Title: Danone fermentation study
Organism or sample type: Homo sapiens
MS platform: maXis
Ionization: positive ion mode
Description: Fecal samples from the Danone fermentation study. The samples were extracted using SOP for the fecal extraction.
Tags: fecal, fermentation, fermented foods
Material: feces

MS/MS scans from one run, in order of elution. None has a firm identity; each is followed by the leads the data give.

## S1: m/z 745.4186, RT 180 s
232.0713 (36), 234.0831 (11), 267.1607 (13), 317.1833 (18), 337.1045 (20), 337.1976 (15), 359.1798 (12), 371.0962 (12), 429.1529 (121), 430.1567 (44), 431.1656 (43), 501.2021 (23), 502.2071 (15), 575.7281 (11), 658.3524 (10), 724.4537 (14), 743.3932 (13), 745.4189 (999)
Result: Ion formula probably C32H66NaO17+. Another ion of the same compound would help confirm this.

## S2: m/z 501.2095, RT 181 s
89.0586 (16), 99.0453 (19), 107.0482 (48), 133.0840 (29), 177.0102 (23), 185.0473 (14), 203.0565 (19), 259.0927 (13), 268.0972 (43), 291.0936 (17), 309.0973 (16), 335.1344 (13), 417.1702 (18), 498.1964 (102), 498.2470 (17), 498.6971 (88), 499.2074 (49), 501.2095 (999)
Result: Ion formula probably C25H34NaO9+. A better scan would help confirm this.

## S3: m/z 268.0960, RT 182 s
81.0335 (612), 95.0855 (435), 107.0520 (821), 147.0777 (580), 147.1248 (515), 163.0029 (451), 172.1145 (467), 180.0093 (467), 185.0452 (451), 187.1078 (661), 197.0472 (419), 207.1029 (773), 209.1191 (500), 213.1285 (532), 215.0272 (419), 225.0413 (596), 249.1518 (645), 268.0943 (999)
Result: Ion formula probably C16H14NO3+. A better scan would help confirm this.

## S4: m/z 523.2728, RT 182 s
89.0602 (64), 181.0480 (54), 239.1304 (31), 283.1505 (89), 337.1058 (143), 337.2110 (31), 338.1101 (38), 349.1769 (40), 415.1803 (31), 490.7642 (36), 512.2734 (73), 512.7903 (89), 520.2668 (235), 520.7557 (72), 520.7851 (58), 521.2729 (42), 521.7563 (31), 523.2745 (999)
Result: Ion formula probably C22H44NaO12+. Another ion of the same compound would help confirm this.

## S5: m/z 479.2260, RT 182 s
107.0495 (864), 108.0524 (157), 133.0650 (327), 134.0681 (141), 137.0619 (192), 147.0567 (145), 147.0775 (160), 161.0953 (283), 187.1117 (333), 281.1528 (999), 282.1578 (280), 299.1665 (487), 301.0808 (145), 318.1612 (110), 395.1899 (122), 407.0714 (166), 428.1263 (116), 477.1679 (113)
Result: Ion C25H35O9+, likely [M+H]+ of C25H34O9; structure open. (p = 0.80).
Candidates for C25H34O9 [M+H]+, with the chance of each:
- OCC1OC(OC(CCc2ccc(O)cc2)CC(O)CCc2ccc(O)cc2)C(O)C(O)C1O (0.38)
- OCC1OC(OC(CCc2ccc(O)cc2)C(O)CCCc2ccc(O)cc2)C(O)C(O)C1O (0.06)
- other (0.56)

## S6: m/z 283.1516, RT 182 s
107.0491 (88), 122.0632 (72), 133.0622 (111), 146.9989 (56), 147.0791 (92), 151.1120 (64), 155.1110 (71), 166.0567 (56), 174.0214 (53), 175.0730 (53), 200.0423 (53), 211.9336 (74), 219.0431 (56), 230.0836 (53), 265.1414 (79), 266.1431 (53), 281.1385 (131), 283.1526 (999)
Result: Mass differences fit H2O to 265.1414.

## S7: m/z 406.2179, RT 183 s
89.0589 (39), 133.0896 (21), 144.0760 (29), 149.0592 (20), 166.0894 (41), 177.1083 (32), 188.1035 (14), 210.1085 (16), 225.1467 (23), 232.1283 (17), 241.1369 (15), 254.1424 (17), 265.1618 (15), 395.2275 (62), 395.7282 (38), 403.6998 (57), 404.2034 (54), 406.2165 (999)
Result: By mass alone: 144.0760 C5H10N3O2+, 89.0589 C4H9O2+. Commonly read as 89.0589 (polyethylene glycol unit), though other structures fit.

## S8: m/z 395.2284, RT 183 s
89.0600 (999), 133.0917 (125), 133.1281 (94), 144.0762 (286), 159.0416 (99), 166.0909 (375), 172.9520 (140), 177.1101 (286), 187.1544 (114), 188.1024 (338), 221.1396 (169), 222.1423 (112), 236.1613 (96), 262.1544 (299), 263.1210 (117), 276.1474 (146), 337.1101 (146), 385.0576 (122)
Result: By mass alone: 144.0762 C5H10N3O2+, 89.0600 C4H9O2+. Commonly read as 89.0600 (polyethylene glycol unit), though other structures fit.

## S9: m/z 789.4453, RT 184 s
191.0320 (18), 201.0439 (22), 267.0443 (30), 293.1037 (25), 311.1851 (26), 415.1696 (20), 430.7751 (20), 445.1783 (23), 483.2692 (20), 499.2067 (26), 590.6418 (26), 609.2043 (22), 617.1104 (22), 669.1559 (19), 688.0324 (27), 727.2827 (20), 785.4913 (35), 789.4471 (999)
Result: Ion formula probably C34H70NaO18+. Another ion of the same compound would help confirm this.

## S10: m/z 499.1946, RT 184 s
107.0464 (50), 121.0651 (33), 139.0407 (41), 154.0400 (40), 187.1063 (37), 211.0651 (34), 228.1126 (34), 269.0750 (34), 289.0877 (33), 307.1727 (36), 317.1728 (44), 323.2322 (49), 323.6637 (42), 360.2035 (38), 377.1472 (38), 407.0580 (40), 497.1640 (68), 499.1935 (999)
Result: Ion formula probably C25H32NaO9+. Another ion of the same compound would help confirm this.

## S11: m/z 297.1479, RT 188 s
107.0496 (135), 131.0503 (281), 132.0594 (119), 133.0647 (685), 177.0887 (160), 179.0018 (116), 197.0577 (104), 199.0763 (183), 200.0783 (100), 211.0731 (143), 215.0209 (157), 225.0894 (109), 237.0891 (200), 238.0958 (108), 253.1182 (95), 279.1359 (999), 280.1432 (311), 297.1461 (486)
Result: Mass differences fit H2O to 279.1359. Ion formula probably C19H21O3+. A better scan would help confirm this.

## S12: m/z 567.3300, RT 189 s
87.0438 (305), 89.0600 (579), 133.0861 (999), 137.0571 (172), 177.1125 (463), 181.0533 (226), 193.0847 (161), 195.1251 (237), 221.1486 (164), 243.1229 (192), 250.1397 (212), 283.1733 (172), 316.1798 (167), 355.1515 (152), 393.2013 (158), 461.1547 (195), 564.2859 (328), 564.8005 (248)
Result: By mass alone: 133.0861 C6H13O3+, 89.0600 C4H9O2+, 87.0438 C4H7O2+. Commonly read as 133.0861 (polyethylene glycol unit), 89.0600 (polyethylene glycol unit), though other structures fit.

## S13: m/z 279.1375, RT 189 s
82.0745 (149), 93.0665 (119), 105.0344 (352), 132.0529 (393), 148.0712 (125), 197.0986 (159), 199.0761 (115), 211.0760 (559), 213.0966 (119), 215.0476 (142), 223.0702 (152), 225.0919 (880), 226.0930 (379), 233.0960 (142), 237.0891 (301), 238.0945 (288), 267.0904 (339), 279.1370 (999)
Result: Mass differences fit C2H6O to 233.0960. Ion formula probably C19H19O2+.

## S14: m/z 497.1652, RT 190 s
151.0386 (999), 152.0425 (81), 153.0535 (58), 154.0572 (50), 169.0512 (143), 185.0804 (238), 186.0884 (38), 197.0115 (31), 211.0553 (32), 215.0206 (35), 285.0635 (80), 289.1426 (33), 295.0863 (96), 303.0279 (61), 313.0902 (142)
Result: Tentatively COc1cc(C(=O)OCC2OC(Oc3cc(OC)c(OC)c(OC)c3)C(O)C(O)C2O)ccc1O or a related isomer (C23H28O12, [M+H]+). A better scan would help confirm this. (p = 0.52).
Candidates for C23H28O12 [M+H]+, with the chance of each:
- COc1cc(C(=O)OCC2OC(Oc3cc(OC)c(OC)c(OC)c3)C(O)C(O)C2O)ccc1O (0.32)
- other (0.68)

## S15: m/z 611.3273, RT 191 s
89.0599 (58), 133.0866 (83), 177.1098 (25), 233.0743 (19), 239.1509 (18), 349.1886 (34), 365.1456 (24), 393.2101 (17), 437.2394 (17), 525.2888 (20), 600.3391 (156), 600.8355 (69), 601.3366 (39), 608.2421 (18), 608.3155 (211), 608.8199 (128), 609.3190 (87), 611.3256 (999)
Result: Ion formula probably C26H52NaO14+. Another ion of the same compound would help confirm this.

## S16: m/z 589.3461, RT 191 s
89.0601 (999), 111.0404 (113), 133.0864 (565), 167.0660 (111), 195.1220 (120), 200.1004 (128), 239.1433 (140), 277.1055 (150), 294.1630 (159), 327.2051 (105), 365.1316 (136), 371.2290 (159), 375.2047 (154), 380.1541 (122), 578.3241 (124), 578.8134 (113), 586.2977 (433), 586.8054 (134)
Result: Ion formula probably C26H53O14+. A better scan would help confirm this. (p = 0.80)

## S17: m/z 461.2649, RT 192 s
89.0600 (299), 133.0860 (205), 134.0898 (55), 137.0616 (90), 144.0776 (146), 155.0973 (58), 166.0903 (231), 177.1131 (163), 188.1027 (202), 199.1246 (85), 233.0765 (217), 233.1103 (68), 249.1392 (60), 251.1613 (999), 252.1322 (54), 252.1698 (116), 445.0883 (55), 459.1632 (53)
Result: Ion formula probably C25H37N2O6+. A better scan would help confirm this.

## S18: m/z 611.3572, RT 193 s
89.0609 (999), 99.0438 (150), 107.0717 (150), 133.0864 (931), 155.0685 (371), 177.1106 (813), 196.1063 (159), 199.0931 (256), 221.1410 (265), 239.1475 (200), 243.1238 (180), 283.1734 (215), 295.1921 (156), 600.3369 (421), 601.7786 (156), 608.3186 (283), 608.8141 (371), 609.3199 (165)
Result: Ion formula probably C34H52NaO8+. A better scan would help confirm this.

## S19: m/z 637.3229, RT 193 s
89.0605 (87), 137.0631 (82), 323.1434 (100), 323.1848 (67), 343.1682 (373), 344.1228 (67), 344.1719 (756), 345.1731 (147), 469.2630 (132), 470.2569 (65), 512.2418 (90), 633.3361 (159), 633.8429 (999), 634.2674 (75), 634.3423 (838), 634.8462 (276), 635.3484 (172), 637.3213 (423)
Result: Ion formula probably C34H45N4O8+. Another ion of the same compound would help confirm this. Much of the strong signal is not assigned to this ion.

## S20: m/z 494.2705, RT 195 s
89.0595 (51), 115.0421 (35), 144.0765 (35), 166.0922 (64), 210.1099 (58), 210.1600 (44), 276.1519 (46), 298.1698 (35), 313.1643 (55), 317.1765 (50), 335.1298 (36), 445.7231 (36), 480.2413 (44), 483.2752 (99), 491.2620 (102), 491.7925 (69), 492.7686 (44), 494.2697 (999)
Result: Ion formula probably C24H41NNaO8+. Another ion of the same compound would help confirm this.

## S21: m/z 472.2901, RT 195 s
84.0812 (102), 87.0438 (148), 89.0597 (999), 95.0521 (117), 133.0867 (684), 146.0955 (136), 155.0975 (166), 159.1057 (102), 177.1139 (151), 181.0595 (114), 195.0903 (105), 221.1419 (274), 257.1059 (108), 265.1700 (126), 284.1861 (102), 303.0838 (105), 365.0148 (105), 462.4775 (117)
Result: Fragment formulas: 133.0867 C6H13O3+, 89.0597 C4H9O2+. Ion formula probably C24H42NO8+. (p = 0.83)

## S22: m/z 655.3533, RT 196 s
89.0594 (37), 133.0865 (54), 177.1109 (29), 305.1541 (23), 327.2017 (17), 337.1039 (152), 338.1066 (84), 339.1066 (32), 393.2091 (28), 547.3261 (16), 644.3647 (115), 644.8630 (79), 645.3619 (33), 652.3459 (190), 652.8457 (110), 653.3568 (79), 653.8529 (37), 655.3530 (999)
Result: Ion formula probably C28H56NaO15+. Another ion of the same compound would help confirm this.

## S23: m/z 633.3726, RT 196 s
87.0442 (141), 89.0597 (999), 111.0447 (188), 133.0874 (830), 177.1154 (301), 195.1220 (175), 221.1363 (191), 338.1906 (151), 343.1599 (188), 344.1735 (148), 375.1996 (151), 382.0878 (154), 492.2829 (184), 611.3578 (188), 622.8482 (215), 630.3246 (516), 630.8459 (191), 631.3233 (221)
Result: Ion formula probably C28H57O15+. A better scan would help confirm this.

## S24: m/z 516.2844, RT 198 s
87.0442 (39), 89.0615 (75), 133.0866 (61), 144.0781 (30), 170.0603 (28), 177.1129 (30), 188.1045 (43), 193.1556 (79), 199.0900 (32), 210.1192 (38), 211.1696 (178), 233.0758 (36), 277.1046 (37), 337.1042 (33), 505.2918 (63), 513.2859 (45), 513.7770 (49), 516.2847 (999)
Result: By mass alone: 133.0866 C6H13O3+, 87.0442 C4H7O2+. Commonly read as 133.0866 (polyethylene glycol unit), though other structures fit.

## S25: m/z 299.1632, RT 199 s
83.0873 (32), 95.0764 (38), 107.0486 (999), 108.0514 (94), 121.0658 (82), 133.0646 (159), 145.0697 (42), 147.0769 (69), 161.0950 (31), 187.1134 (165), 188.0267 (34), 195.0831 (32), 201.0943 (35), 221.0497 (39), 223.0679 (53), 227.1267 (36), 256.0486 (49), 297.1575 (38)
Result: Ion C19H23O3+, likely [M+H]+ of C19H22O3; structure open. A better scan would help confirm this. (p = 0.75)
